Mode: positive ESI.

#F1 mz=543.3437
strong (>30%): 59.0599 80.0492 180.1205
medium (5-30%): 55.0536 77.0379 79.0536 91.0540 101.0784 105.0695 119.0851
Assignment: Small ions: 105.0695 C8H9+, 91.0540 C7H7+, 80.0492 C5H6N+. RT 8.7 min.

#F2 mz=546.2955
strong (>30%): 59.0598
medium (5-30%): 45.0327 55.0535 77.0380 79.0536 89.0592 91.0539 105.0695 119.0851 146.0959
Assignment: Small ions: 105.0695 C8H9+, 91.0539 C7H7+. RT 8.9 min.

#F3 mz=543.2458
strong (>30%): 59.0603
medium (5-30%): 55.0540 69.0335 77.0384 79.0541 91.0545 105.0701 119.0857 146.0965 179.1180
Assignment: Small ions: 119.0857 C9H11+, 105.0701 C8H9+, 91.0545 C7H7+, 79.0541 C6H7+, 77.0384 C6H5+, 69.0335 C4H5O+, 59.0603 C2H7N2+, 55.0540 C4H7+. Possible markers: 91.0545 (benzyl or tropylium). Ranked ion formulas (unconfirmed): C36H35N2OS+, score 0.16. RT 9.9 min.

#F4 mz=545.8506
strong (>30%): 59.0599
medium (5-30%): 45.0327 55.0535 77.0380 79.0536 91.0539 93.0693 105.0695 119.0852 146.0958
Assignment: Small ions: 119.0852 C9H11+, 91.0539 C7H7+. RT 8.9 min.

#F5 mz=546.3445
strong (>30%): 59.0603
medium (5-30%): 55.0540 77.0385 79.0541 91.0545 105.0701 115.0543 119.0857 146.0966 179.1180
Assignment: Small ions: 119.0857 C9H11+, 115.0543 C9H7+, 105.0701 C8H9+, 91.0545 C7H7+, 79.0541 C6H7+, 77.0385 C6H5+, 59.0603 C2H7N2+, 55.0540 C4H7+. Possible markers: 91.0545 (benzyl or tropylium). RT 9.9 min.

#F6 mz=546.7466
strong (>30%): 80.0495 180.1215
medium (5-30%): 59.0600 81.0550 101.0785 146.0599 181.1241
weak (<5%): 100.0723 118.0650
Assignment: Small ions: 146.0599 C9H8NO+, 80.0495 C5H6N+, 59.0600 C2H7N2+. RT 8.6 min.

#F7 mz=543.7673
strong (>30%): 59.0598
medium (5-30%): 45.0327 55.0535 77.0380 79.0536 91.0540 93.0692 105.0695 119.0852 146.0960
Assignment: Small ions: 119.0852 C9H11+, 91.0540 C7H7+. RT 8.9 min.

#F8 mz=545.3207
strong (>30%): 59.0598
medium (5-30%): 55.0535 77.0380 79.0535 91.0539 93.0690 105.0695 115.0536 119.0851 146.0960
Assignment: Small ions: 91.0539 C7H7+. Possible markers: 91.0539 (benzyl or tropylium). RT 9.4 min.

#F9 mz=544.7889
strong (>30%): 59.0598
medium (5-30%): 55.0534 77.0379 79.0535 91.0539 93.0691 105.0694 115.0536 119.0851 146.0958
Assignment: Small ions: 91.0539 C7H7+. RT 9.4 min.

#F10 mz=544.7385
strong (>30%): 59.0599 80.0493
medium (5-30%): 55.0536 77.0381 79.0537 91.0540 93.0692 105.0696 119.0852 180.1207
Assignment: Small ions: 119.0852 C9H11+, 105.0696 C8H9+, 91.0540 C7H7+, 80.0493 C5H6N+. RT 8.7 min.

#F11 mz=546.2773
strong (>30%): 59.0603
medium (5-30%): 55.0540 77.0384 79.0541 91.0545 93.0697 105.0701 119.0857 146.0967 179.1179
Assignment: Small ions: 119.0857 C9H11+, 105.0701 C8H9+, 93.0697 C7H9+, 91.0545 C7H7+, 79.0541 C6H7+, 77.0384 C6H5+, 59.0603 C2H7N2+, 55.0540 C4H7+. Possible markers: 91.0545 (benzyl or tropylium). Ranked ion formulas (unconfirmed): C23H40N5O10+, score 0.10. RT 9.9 min.

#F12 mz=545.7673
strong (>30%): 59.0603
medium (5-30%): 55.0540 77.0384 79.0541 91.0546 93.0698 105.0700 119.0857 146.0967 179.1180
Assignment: Small ions: 119.0857 C9H11+, 105.0700 C8H9+, 93.0698 C7H9+, 91.0546 C7H7+, 79.0541 C6H7+, 77.0384 C6H5+, 59.0603 C2H7N2+, 55.0540 C4H7+. Possible markers: 91.0546 (benzyl or tropylium). RT 10.0 min.

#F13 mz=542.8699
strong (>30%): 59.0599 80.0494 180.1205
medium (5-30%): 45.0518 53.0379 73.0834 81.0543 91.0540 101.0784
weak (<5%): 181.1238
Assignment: Small ions: 91.0540 C7H7+, 80.0494 C5H6N+. RT 8.6 min.

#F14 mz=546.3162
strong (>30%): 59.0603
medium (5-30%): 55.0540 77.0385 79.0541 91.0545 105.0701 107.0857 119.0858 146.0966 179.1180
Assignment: Small ions: 119.0858 C9H11+, 107.0857 C8H11+, 105.0701 C8H9+, 91.0545 C7H7+, 79.0541 C6H7+, 77.0385 C6H5+, 59.0603 C2H7N2+, 55.0540 C4H7+. Possible markers: 91.0545 (benzyl or tropylium). Ranked ion formulas (unconfirmed): C29H44N3O7+, score 0.13. RT 9.9 min.

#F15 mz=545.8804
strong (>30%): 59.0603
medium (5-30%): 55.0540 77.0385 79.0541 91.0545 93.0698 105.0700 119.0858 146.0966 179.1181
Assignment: Small ions: 119.0858 C9H11+, 105.0700 C8H9+, 93.0698 C7H9+, 91.0545 C7H7+, 79.0541 C6H7+, 77.0385 C6H5+, 59.0603 C2H7N2+, 55.0540 C4H7+. Possible markers: 91.0545 (benzyl or tropylium). RT 10.0 min.

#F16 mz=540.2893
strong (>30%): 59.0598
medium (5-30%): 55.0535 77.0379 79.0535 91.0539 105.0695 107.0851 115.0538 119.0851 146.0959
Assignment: Small ions: 107.0851 C8H11+, 105.0695 C8H9+, 91.0539 C7H7+. RT 9.4 min.

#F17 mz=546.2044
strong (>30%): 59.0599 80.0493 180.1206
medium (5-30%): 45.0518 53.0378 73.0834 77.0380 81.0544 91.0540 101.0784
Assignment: Small ions: 91.0540 C7H7+, 80.0493 C5H6N+. RT 8.6 min.

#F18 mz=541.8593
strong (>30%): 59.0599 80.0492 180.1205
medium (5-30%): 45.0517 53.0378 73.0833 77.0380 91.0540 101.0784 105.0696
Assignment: Small ions: 105.0696 C8H9+, 91.0540 C7H7+, 80.0492 C5H6N+. RT 8.7 min.

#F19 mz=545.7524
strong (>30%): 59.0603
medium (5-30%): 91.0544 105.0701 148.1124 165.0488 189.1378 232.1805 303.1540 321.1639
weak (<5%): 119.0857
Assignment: Small ions: 148.1124 C10H14N+, 105.0701 C8H9+, 91.0544 C7H7+, 59.0603 C2H7N2+. RT 10.1 min.

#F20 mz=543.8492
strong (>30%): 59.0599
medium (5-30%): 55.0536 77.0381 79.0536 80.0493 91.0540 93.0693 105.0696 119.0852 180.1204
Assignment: Small ions: 119.0852 C9H11+, 105.0696 C8H9+, 91.0540 C7H7+, 80.0493 C5H6N+. RT 8.8 min.

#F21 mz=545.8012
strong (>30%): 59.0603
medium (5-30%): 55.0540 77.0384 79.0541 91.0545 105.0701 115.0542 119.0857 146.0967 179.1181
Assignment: Small ions: 119.0857 C9H11+, 115.0542 C9H7+, 105.0701 C8H9+, 91.0545 C7H7+, 79.0541 C6H7+, 77.0384 C6H5+, 59.0603 C2H7N2+, 55.0540 C4H7+. Possible markers: 91.0545 (benzyl or tropylium). RT 10.0 min.

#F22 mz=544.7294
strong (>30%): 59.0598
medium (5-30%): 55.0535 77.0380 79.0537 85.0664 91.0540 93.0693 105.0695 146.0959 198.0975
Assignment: Small ions: 105.0695 C8H9+, 91.0540 C7H7+. RT 9.0 min.

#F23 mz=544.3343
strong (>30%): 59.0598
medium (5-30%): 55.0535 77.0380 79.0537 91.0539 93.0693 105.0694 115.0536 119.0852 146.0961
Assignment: Small ions: 119.0852 C9H11+, 91.0539 C7H7+. RT 9.0 min.

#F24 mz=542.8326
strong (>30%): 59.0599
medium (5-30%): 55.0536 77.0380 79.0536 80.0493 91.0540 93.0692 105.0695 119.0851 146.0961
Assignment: Small ions: 105.0695 C8H9+, 91.0540 C7H7+, 80.0493 C5H6N+. RT 8.9 min.

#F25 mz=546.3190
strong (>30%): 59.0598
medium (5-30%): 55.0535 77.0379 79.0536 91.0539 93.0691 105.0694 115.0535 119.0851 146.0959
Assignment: Small ions: 119.0851 C9H11+, 91.0539 C7H7+. RT 9.3 min.

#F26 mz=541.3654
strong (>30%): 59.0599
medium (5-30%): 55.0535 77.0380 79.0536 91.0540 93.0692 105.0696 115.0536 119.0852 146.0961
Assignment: Small ions: 119.0852 C9H11+, 105.0696 C8H9+, 91.0540 C7H7+. RT 9.0 min.

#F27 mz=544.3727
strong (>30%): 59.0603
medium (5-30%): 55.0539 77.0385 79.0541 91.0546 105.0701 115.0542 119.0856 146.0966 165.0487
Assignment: Small ions: 119.0856 C9H11+, 115.0542 C9H7+, 105.0701 C8H9+, 91.0546 C7H7+, 79.0541 C6H7+, 77.0385 C6H5+, 59.0603 C2H7N2+, 55.0539 C4H7+. Possible markers: 91.0546 (benzyl or tropylium). RT 10.1 min.

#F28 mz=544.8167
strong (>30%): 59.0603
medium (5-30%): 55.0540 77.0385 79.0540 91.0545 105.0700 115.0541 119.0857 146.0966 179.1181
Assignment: Small ions: 119.0857 C9H11+, 115.0541 C9H7+, 105.0700 C8H9+, 91.0545 C7H7+, 79.0540 C6H7+, 77.0385 C6H5+, 59.0603 C2H7N2+, 55.0540 C4H7+. Possible markers: 91.0545 (benzyl or tropylium). RT 10.0 min.

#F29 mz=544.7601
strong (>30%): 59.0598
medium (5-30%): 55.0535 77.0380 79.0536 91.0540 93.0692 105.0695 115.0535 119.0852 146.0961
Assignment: Small ions: 119.0852 C9H11+, 105.0695 C8H9+, 91.0540 C7H7+. RT 9.4 min.

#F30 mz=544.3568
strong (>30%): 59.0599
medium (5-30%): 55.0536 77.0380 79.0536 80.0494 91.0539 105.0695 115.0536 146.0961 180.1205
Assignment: Small ions: 105.0695 C8H9+, 91.0539 C7H7+, 80.0494 C5H6N+. RT 8.8 min.

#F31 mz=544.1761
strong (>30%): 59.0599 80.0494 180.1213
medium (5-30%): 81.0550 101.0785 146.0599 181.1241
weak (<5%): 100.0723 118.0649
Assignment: Small ions: 80.0494 C5H6N+, 59.0599 C2H7N2+. RT 8.6 min.

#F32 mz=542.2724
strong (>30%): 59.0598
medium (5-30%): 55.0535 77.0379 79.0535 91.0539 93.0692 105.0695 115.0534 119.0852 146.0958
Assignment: Small ions: 119.0852 C9H11+, 91.0539 C7H7+. RT 9.4 min.

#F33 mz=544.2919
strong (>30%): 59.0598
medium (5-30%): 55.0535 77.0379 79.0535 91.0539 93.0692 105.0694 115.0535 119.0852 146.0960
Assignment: Small ions: 119.0852 C9H11+, 91.0539 C7H7+. RT 9.4 min.

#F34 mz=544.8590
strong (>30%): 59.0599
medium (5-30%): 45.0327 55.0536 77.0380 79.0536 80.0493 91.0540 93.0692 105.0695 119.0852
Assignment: Small ions: 119.0852 C9H11+, 105.0695 C8H9+, 91.0540 C7H7+, 80.0493 C5H6N+. RT 8.9 min.

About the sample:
Source given for the study: Water
Run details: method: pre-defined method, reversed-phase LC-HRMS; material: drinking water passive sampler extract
Keywords: Network
Repository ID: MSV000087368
